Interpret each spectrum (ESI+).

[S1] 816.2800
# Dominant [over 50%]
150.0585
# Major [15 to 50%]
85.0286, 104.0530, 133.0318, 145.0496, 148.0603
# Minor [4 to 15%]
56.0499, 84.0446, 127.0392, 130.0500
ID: Small ions: 130.0500 C5H8NO3+, 127.0392 C6H7O3+, 85.0286 C4H5O2+, 56.0499 C3H6N+. No confident formula. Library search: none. Retention time: 21 s.

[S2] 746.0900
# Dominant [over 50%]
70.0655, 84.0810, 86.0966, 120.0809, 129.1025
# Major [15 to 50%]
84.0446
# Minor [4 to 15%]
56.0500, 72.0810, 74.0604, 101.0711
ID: Small ions: 129.1025 C6H13N2O+, 120.0809 C8H10N+, 101.0711 C4H9N2O+, 86.0966 C5H12N+, 84.0810 C5H10N+, 84.0446 C4H6NO+, 74.0604 C3H8NO+, 72.0810 C4H10N+, 70.0655 C4H8N+, 56.0500 C3H6N+. No confident formula. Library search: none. Retention time: 260 s.

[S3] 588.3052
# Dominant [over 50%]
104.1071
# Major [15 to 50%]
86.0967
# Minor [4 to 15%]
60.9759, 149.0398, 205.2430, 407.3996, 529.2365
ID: A weak lead: LPC 22:7, C30H48NO7P, [M+Na]+. (p = 0.57). Retention time: 351 s.
Fragment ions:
- 86.0967 = C5H12N+
- 104.1071 = C5H14NO+

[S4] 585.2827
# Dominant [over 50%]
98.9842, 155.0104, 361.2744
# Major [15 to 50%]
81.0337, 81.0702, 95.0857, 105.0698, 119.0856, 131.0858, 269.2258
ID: A weak lead: LPI 20:4, C29H49O12P, [M+H-2H2O]+. (p = 0.57). Retention time: 354 s.
Fragment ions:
- 81.0337 = C5H5O+
- 81.0702 = C6H9+
- 95.0857 = C7H11+
- 98.9842 = H4O4P+
- 105.0698 = C8H9+
- 119.0856 = C9H11+
- 131.0858 = C10H11+
- 155.0104 = C3H8O5P+
- 269.2258 = C20H29+
- 361.2744 = C23H37O3+

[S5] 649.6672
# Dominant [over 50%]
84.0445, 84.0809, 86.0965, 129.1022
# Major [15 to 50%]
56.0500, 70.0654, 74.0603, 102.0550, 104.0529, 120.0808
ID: Small ions: 129.1022 C6H13N2O+, 120.0808 C8H10N+, 102.0550 C4H8NO2+, 86.0965 C5H12N+, 84.0809 C5H10N+, 84.0445 C4H6NO+, 74.0603 C3H8NO+, 70.0654 C4H8N+, 56.0500 C3H6N+. No confident formula. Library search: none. Retention time: 241 s.

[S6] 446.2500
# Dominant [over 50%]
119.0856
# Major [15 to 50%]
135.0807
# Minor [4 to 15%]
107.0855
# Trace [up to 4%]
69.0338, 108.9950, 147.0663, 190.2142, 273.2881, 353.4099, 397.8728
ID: Small ions: 135.0807 C9H11O+, 119.0856 C9H11+, 107.0855 C8H11+. No confident formula. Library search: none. Retention time: 329 s.

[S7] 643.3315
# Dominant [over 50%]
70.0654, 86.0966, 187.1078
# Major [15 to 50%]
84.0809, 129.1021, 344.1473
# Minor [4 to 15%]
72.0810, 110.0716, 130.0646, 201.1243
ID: Small ions: 130.0646 C9H8N+, 110.0716 C5H8N3+, 86.0966 C5H12N+, 84.0809 C5H10N+, 72.0810 C4H10N+, 70.0654 C4H8N+. No confident formula. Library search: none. Retention time: 174 s.

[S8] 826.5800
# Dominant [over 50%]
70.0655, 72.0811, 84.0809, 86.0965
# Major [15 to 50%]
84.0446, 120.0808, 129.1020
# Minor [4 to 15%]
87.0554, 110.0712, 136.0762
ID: Small ions: 136.0762 C8H10NO+, 120.0808 C8H10N+, 110.0712 C5H8N3+, 87.0554 C3H7N2O+, 86.0965 C5H12N+, 84.0809 C5H10N+, 84.0446 C4H6NO+, 72.0811 C4H10N+, 70.0655 C4H8N+. No confident formula. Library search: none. Retention time: 333 s.

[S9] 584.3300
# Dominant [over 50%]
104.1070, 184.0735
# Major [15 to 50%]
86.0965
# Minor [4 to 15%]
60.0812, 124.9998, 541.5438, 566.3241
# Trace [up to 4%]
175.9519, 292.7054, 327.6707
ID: Small ions: 104.1070 C5H14NO+, 86.0965 C5H12N+. No confident formula. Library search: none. Retention time: 317 s.

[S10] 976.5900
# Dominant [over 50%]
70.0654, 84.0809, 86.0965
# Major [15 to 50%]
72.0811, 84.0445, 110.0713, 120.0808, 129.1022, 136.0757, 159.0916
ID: Small ions: 159.0916 C10H11N2+, 136.0757 C8H10NO+, 129.1022 C6H13N2O+, 120.0808 C8H10N+, 110.0713 C5H8N3+, 86.0965 C5H12N+, 84.0809 C5H10N+, 84.0445 C4H6NO+, 72.0811 C4H10N+, 70.0654 C4H8N+. No confident formula. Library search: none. Retention time: 266 s.

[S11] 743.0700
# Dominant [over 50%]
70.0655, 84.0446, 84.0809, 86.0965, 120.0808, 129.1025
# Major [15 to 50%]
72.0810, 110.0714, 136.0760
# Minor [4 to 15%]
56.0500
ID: Small ions: 136.0760 C8H10NO+, 129.1025 C6H13N2O+, 120.0808 C8H10N+, 110.0714 C5H8N3+, 86.0965 C5H12N+, 84.0809 C5H10N+, 84.0446 C4H6NO+, 72.0810 C4H10N+, 70.0655 C4H8N+, 56.0500 C3H6N+. No confident formula. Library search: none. Retention time: 274 s.

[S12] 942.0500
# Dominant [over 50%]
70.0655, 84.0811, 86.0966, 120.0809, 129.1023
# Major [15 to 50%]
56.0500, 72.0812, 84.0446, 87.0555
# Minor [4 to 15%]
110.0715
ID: Small ions: 129.1023 C6H13N2O+, 120.0809 C8H10N+, 110.0715 C5H8N3+, 87.0555 C3H7N2O+, 86.0966 C5H12N+, 84.0811 C5H10N+, 84.0446 C4H6NO+, 72.0812 C4H10N+, 70.0655 C4H8N+, 56.0500 C3H6N+. No confident formula. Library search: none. Retention time: 261 s.

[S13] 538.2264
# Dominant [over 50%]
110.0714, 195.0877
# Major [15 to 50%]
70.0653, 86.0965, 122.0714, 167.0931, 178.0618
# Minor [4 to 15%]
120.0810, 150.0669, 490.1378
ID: Small ions: 167.0931 C7H11N4O+, 122.0714 C6H8N3+, 120.0810 C8H10N+, 110.0714 C5H8N3+, 86.0965 C5H12N+, 70.0653 C4H8N+. No confident formula. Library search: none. Retention time: 217 s.

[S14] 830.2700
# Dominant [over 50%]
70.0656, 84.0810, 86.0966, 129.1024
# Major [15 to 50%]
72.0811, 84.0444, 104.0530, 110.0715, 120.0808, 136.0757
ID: Small ions: 136.0757 C8H10NO+, 129.1024 C6H13N2O+, 120.0808 C8H10N+, 110.0715 C5H8N3+, 86.0966 C5H12N+, 84.0810 C5H10N+, 84.0444 C4H6NO+, 72.0811 C4H10N+, 70.0656 C4H8N+. No confident formula. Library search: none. Retention time: 236 s.

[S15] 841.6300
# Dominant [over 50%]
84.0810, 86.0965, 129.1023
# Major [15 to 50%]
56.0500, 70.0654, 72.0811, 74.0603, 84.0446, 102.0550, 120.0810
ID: Small ions: 129.1023 C6H13N2O+, 120.0810 C8H10N+, 102.0550 C4H8NO2+, 86.0965 C5H12N+, 84.0810 C5H10N+, 84.0446 C4H6NO+, 74.0603 C3H8NO+, 72.0811 C4H10N+, 70.0654 C4H8N+, 56.0500 C3H6N+. No confident formula. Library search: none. Retention time: 330 s.

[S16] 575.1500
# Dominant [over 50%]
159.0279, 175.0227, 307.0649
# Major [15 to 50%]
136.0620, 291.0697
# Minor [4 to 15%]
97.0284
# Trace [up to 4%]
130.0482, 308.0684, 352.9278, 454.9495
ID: Small ions: 136.0620 C5H6N5+, 97.0284 C5H5O2+. No confident formula. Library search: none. Retention time: 26 s.

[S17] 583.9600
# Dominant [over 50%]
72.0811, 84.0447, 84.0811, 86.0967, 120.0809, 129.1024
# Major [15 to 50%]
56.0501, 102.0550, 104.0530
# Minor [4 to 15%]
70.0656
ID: Small ions: 129.1024 C6H13N2O+, 120.0809 C8H10N+, 102.0550 C4H8NO2+, 86.0967 C5H12N+, 84.0811 C5H10N+, 84.0447 C4H6NO+, 72.0811 C4H10N+, 70.0656 C4H8N+, 56.0501 C3H6N+. No confident formula. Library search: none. Retention time: 234 s.

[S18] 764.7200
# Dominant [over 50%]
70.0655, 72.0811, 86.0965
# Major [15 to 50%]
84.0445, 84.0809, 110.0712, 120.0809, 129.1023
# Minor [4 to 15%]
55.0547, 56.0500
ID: Small ions: 129.1023 C6H13N2O+, 120.0809 C8H10N+, 110.0712 C5H8N3+, 86.0965 C5H12N+, 84.0809 C5H10N+, 84.0445 C4H6NO+, 72.0811 C4H10N+, 70.0655 C4H8N+, 56.0500 C3H6N+, 55.0547 C4H7+. No confident formula. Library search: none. Retention time: 297 s.

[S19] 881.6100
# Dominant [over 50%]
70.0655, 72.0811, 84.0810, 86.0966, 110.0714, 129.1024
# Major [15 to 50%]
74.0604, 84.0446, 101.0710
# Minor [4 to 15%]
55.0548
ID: Small ions: 129.1024 C6H13N2O+, 110.0714 C5H8N3+, 101.0710 C4H9N2O+, 86.0966 C5H12N+, 84.0810 C5H10N+, 84.0446 C4H6NO+, 74.0604 C3H8NO+, 72.0811 C4H10N+, 70.0655 C4H8N+, 55.0548 C4H7+. No confident formula. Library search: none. Retention time: 220 s.

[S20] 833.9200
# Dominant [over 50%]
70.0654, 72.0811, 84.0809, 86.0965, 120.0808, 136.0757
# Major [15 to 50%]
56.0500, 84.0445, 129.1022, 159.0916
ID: Small ions: 159.0916 C10H11N2+, 136.0757 C8H10NO+, 129.1022 C6H13N2O+, 120.0808 C8H10N+, 86.0965 C5H12N+, 84.0809 C5H10N+, 84.0445 C4H6NO+, 72.0811 C4H10N+, 70.0654 C4H8N+, 56.0500 C3H6N+. No confident formula. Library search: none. Retention time: 281 s.

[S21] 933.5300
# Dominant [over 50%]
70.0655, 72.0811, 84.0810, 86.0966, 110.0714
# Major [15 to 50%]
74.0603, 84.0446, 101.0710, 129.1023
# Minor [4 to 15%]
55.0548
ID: Tentative composition C44H71N10O12+. The selected precursor is its M+2 isotope peak. (p = 0.61). Retention time: 218 s.

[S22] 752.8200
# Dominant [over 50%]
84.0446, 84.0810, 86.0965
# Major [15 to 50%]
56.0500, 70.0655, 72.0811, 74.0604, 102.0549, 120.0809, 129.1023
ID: Small ions: 129.1023 C6H13N2O+, 120.0809 C8H10N+, 102.0549 C4H8NO2+, 86.0965 C5H12N+, 84.0810 C5H10N+, 84.0446 C4H6NO+, 74.0604 C3H8NO+, 72.0811 C4H10N+, 70.0655 C4H8N+, 56.0500 C3H6N+. No confident formula. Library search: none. Retention time: 302 s.

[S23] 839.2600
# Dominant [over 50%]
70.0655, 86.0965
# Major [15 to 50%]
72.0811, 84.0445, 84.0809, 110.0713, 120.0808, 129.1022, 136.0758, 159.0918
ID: Small ions: 159.0918 C10H11N2+, 136.0758 C8H10NO+, 129.1022 C6H13N2O+, 120.0808 C8H10N+, 110.0713 C5H8N3+, 86.0965 C5H12N+, 84.0809 C5H10N+, 84.0445 C4H6NO+, 72.0811 C4H10N+, 70.0655 C4H8N+. No confident formula. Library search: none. Retention time: 286 s.

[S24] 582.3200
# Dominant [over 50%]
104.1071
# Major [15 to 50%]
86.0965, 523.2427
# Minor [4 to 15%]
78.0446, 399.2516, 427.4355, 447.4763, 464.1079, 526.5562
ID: A weak lead: PC 20:3, C28H50NO8P, [M+Na]+. (p = 0.58). Retention time: 318 s.
Fragment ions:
- 86.0965 = C5H12N+
- 104.1071 = C5H14NO+
- 523.2427 = C25H41NaO8P+ loss of C3H9N

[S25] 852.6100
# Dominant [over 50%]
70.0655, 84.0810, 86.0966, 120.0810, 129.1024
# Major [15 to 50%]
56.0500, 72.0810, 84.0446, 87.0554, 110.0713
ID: Small ions: 129.1024 C6H13N2O+, 120.0810 C8H10N+, 110.0713 C5H8N3+, 87.0554 C3H7N2O+, 86.0966 C5H12N+, 84.0810 C5H10N+, 84.0446 C4H6NO+, 72.0810 C4H10N+, 70.0655 C4H8N+, 56.0500 C3H6N+. No confident formula. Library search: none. Retention time: 259 s.

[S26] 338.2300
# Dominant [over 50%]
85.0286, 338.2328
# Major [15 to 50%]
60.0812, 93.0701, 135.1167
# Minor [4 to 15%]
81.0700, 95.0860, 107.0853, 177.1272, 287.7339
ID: Small ions: 135.1167 C10H15+, 95.0860 C7H11+, 93.0701 C7H9+, 85.0286 C4H5O2+, 60.0812 C3H10N+. Ranked ion formulas (unconfirmed): C17H33NNaO4+ (score 0.18, explains 85%). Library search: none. Retention time: 262 s.

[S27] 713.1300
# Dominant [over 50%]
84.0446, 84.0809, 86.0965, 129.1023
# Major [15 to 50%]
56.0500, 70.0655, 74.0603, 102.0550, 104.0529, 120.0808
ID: Small ions: 129.1023 C6H13N2O+, 120.0808 C8H10N+, 102.0550 C4H8NO2+, 86.0965 C5H12N+, 84.0809 C5H10N+, 84.0446 C4H6NO+, 74.0603 C3H8NO+, 70.0655 C4H8N+, 56.0500 C3H6N+. No confident formula. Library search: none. Retention time: 239 s.

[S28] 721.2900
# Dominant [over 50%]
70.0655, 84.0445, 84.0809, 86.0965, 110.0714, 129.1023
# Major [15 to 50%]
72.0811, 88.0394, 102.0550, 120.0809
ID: Small ions: 129.1023 C6H13N2O+, 120.0809 C8H10N+, 110.0714 C5H8N3+, 102.0550 C4H8NO2+, 88.0394 C3H6NO2+, 86.0965 C5H12N+, 84.0809 C5H10N+, 84.0445 C4H6NO+, 72.0811 C4H10N+, 70.0655 C4H8N+. No confident formula. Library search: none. Retention time: 240 s.

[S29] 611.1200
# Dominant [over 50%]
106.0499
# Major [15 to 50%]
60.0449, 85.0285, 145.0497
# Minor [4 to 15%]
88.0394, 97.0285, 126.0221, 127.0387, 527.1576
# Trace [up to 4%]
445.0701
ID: Small ions: 145.0497 C6H9O4+, 106.0499 C3H8NO3+, 88.0394 C3H6NO2+, 85.0285 C4H5O2+, 60.0449 C2H6NO+. No confident formula. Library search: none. Retention time: 15 s.

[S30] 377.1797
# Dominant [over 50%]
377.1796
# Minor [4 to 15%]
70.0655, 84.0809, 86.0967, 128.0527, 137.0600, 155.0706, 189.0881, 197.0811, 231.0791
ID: C16H26N4NaO5+; most likely C16H26N4O5 as [M+Na]+. No structure assigned. Class: Polypeptides. Another ion of the same compound would help confirm this. (p = 0.88). Retention time: 30 s.
Fragment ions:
- 70.0655 = C4H8N+
- 84.0809 = C5H10N+
- 86.0967 = C5H12N+
- 137.0600 = C8H9O2+
- 155.0706 = C8H11O3+
- 197.0811 = C10H13O4+ loss of C6H13N4NaO
- 377.1796 = precursor

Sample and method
Organism or sample type: Mus musculus
Mass spectrometer: Q Exactive
Run details: material: liver; extract: methanol-water (1:1); method: reverse phase C18, positive ESI, Q Exactive
Study: ABX 3D Mouse Plates 1-16
